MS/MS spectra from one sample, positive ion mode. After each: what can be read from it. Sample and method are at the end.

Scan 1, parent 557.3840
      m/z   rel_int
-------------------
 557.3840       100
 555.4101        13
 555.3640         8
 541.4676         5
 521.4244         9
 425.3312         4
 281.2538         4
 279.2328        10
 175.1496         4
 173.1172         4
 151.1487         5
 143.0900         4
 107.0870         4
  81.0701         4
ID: By mass alone: 107.0870 C8H11+. RT = 11.2 min

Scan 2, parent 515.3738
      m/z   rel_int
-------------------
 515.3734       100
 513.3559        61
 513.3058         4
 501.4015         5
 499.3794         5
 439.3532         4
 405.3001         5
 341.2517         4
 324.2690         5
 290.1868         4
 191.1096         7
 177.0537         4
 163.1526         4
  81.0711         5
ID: Tentative composition C30H52NaO5+. This scan alone may not settle the call. RT = 11.2 min

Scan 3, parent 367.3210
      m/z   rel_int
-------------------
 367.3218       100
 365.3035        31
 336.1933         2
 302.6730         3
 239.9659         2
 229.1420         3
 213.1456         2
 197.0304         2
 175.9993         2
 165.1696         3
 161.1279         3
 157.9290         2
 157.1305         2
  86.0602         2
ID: Tentative composition C21H44NaO3+. This scan alone may not settle the call. RT = 11.2 min

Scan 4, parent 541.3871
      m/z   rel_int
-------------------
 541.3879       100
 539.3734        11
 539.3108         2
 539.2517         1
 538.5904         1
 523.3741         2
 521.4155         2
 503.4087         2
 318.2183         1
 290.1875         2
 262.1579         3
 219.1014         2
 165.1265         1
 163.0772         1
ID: Tentative composition C34H53O5+. This scan alone may not settle the call. RT = 11.2 min

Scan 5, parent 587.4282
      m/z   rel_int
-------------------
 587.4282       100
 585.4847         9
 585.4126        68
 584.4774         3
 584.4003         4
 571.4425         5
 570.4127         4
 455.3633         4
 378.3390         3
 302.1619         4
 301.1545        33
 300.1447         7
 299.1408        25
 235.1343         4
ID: Tentative composition C36H59O6+. This scan alone may not settle the call. RT = 11.2 min

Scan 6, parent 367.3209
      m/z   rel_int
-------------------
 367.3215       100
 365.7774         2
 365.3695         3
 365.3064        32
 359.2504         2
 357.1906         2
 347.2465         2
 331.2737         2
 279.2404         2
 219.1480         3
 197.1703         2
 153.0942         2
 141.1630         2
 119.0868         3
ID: Tentative composition C21H44NaO3+. This scan alone may not settle the call. RT = 11.3 min

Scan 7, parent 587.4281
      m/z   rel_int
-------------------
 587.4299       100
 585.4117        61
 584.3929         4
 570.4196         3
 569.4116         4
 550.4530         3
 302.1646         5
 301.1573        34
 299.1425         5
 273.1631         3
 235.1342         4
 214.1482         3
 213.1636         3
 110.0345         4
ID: Tentative composition C36H59O6+. This scan alone may not settle the call. RT = 11.3 min

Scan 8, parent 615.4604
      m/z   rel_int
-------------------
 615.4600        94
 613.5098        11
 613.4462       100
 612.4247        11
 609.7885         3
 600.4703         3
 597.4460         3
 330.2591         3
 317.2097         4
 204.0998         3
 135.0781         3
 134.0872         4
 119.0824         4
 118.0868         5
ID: Tentative composition C36H64NaO6+. This scan alone may not settle the call. RT = 11.3 min

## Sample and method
Organism: Mus musculus
Instrument: maXis
Study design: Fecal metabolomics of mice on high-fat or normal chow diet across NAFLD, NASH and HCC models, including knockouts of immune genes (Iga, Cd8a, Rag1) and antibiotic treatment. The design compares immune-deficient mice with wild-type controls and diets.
This injection: antibiotics: none; genotype: Cd8a knockout; strain: C57Bl/6; treatment: high-fat diet; time: 11 months; health: NASH, HCC, CD8KO; method: reverse phase C18, ESI positive, maXis Impact HD; material: feces; extract: ethanol-water (9:1)
Data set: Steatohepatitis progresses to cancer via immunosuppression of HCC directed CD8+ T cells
